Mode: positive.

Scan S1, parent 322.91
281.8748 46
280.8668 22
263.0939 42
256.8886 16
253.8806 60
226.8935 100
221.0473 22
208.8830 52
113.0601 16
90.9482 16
Low-mass fragments fit 113.0601 C6H9O2+. Retention time: 17.5 min.

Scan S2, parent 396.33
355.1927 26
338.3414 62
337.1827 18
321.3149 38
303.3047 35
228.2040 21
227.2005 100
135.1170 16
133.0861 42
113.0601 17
Low-mass fragments fit 135.1170 C10H15+, 133.0861 C6H13O3+, 113.0601 C6H9O2+. Retention time: 17.5 min.

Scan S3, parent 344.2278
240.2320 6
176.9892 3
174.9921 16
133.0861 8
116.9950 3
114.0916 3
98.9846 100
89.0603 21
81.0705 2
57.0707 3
Low-mass fragments fit 133.0861 C6H13O3+, 89.0603 C4H9O2+. Retention time: 17.5 min.

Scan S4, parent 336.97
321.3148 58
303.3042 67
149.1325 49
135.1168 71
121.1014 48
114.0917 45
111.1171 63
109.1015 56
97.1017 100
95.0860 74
Low-mass fragments fit 135.1168 C10H15+, 121.1014 C9H13+, 114.0917 C6H12NO+, 111.1171 C8H15+, 109.1015 C8H13+, 97.1017 C7H13+, 95.0860 C7H11+. Retention time: 17.5 min.

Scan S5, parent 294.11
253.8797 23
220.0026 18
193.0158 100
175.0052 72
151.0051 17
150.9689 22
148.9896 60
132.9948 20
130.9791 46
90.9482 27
Probably not a sample metabolite as such: iron adduct ion, FeC9H24N3O4+. Retention time: 17.5 min.

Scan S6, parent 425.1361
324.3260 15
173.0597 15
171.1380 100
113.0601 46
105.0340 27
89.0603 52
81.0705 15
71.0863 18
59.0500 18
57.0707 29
Low-mass fragments fit 113.0601 C6H9O2+, 89.0603 C4H9O2+, 81.0705 C6H9+, 71.0863 C5H11+, 59.0500 C3H7O+. Retention time: 17.6 min.

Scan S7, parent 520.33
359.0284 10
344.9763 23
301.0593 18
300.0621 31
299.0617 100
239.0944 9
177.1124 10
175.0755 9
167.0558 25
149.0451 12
Reads as siloxane background ion. Retention time: 17.6 min.

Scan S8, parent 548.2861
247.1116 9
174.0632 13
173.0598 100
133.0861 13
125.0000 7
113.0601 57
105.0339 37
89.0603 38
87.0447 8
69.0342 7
Low-mass fragments fit 113.0601 C6H9O2+, 89.0603 C4H9O2+, 87.0447 C4H7O2+, 69.0342 C4H5O+. Retention time: 17.6 min.

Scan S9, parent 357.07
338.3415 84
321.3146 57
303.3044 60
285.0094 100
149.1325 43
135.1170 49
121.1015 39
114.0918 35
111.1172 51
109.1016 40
Low-mass fragments fit 149.1325 C11H17+, 135.1170 C10H15+, 121.1015 C9H13+, 114.0918 C6H12NO+, 111.1172 C8H15+, 109.1016 C8H13+. Retention time: 17.6 min.

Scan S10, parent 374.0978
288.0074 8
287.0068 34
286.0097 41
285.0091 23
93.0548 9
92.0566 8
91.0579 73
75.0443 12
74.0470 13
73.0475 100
Reads as metal adduct ion. Retention time: 17.6 min.

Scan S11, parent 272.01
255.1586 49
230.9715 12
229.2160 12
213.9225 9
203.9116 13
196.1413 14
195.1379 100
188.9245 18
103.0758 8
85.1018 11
Unknown. Retention time: 17.6 min.

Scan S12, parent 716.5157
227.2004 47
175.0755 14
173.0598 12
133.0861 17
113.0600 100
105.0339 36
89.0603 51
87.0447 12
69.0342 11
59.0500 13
Low-mass fragments fit 113.0600 C6H9O2+, 89.0603 C4H9O2+, 87.0447 C4H7O2+, 69.0342 C4H5O+, 59.0500 C3H7O+. Retention time: 17.6 min.

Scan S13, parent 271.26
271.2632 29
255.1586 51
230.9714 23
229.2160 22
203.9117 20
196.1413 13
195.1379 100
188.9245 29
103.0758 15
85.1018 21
No confident match or formula. Retention time: 17.6 min.

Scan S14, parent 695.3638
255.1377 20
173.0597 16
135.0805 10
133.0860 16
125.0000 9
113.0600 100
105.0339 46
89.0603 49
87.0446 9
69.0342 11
Low-mass fragments fit 113.0600 C6H9O2+, 89.0603 C4H9O2+, 87.0446 C4H7O2+, 69.0342 C4H5O+. Retention time: 17.6 min.

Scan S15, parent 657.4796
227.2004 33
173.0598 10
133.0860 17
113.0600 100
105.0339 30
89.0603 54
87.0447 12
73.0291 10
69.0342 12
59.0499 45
Low-mass fragments fit 113.0600 C6H9O2+, 89.0603 C4H9O2+, 87.0447 C4H7O2+, 73.0291 C3H5O2+, 69.0342 C4H5O+, 59.0499 C3H7O+. Retention time: 17.6 min.

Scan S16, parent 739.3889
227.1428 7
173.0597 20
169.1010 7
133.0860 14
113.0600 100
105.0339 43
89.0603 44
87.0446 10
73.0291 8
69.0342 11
Low-mass fragments fit 113.0600 C6H9O2+, 89.0603 C4H9O2+, 87.0446 C4H7O2+, 73.0291 C3H5O2+, 69.0342 C4H5O+. Retention time: 17.6 min.

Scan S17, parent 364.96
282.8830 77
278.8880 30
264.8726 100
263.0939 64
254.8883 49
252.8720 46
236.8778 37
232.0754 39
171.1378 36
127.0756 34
Low-mass fragments fit 127.0756 C7H11O2+. Retention time: 17.6 min.

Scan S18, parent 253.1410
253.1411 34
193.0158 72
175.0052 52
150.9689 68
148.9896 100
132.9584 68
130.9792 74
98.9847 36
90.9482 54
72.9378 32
No confident match or formula. Retention time: 17.6 min.

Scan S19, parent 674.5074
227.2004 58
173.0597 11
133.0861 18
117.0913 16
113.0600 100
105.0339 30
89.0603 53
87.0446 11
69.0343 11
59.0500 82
Low-mass fragments fit 117.0913 C6H13O2+, 113.0600 C6H9O2+, 89.0603 C4H9O2+, 87.0446 C4H7O2+, 69.0343 C4H5O+, 59.0500 C3H7O+. Retention time: 17.6 min.

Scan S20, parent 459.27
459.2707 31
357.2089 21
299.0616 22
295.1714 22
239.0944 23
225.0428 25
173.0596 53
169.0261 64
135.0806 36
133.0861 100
Low-mass fragments fit 135.0806 C9H11O+. Retention time: 17.6 min.

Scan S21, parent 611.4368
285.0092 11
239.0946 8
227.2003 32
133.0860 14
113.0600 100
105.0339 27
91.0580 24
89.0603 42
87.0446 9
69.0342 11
Low-mass fragments fit 113.0600 C6H9O2+, 89.0603 C4H9O2+, 87.0446 C4H7O2+, 69.0342 C4H5O+. Retention time: 17.6 min.

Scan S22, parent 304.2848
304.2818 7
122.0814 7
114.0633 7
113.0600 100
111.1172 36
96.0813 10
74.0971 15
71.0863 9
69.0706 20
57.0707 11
Low-mass fragments fit 122.0814 C4H12NO3+, 96.0813 C6H10N+, 74.0971 C4H12N+, 71.0863 C5H11+, 69.0706 C5H9+, 57.0707 C4H9+. Retention time: 17.7 min.

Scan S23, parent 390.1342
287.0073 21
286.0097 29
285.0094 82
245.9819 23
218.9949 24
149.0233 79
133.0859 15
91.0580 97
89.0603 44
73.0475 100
Low-mass fragments fit 89.0603 C4H9O2+. Retention time: 17.7 min.

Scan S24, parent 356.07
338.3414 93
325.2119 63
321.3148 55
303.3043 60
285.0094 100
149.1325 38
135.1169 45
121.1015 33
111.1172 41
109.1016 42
Low-mass fragments fit 149.1325 C11H17+, 135.1169 C10H15+, 121.1015 C9H13+, 111.1172 C8H15+, 109.1016 C8H13+. Retention time: 17.7 min.

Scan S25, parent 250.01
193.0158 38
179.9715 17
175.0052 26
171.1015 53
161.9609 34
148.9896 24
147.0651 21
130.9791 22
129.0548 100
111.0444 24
Low-mass fragments fit 129.0548 C6H9O3+, 111.0444 C6H7O2+. Retention time: 17.7 min.

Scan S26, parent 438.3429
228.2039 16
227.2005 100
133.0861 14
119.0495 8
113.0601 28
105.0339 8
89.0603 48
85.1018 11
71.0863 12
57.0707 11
Low-mass fragments fit 133.0861 C6H13O3+, 113.0601 C6H9O2+, 89.0603 C4H9O2+, 85.1018 C6H13+, 71.0863 C5H11+. Retention time: 17.7 min.

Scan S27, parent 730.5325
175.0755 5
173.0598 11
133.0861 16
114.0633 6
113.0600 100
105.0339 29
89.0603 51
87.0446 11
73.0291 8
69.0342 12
Low-mass fragments fit 113.0600 C6H9O2+, 89.0603 C4H9O2+, 87.0446 C4H7O2+, 73.0291 C3H5O2+, 69.0342 C4H5O+. Retention time: 17.7 min.

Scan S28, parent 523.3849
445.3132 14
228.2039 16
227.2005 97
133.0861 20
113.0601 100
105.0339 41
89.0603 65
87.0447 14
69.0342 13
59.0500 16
Low-mass fragments fit 133.0861 C6H13O3+, 113.0601 C6H9O2+, 89.0603 C4H9O2+, 87.0447 C4H7O2+, 69.0342 C4H5O+, 59.0500 C3H7O+. Retention time: 17.7 min.

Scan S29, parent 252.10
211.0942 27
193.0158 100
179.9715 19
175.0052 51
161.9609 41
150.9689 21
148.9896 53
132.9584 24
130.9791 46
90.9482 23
Probably not a sample metabolite as such: iron adduct ion, FeC7H22N3O3+. Retention time: 17.7 min.

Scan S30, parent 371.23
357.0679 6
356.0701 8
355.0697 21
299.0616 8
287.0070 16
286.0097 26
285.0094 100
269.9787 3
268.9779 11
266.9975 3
Reads as siloxane background ion. Retention time: 17.7 min.

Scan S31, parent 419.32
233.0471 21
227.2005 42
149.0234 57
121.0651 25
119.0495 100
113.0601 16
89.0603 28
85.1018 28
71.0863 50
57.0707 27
Low-mass fragments fit 121.0651 C8H9O+, 113.0601 C6H9O2+, 89.0603 C4H9O2+, 85.1018 C6H13+, 71.0863 C5H11+. Retention time: 17.7 min.

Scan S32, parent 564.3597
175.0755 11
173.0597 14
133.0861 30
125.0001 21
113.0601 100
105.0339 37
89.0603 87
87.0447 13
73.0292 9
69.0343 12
Low-mass fragments fit 133.0861 C6H13O3+, 113.0601 C6H9O2+, 89.0603 C4H9O2+, 87.0447 C4H7O2+, 73.0292 C3H5O2+, 69.0343 C4H5O+. Retention time: 17.7 min.

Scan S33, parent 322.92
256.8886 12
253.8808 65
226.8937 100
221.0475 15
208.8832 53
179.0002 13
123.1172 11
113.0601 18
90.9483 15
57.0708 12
Low-mass fragments fit 113.0601 C6H9O2+. Retention time: 17.7 min.

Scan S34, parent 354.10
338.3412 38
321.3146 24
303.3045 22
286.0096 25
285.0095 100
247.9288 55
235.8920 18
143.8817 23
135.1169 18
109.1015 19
Low-mass fragments fit 135.1169 C10H15+, 109.1015 C8H13+. Retention time: 17.8 min.

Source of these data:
Species: Theonella swinhoei
Acquired on: Q Exactive
Study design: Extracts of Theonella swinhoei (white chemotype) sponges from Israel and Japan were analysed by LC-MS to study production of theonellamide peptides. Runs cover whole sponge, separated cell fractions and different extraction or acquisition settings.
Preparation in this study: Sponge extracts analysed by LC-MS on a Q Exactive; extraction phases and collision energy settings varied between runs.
Dataset: Theonella swinhoei (white chemotype)
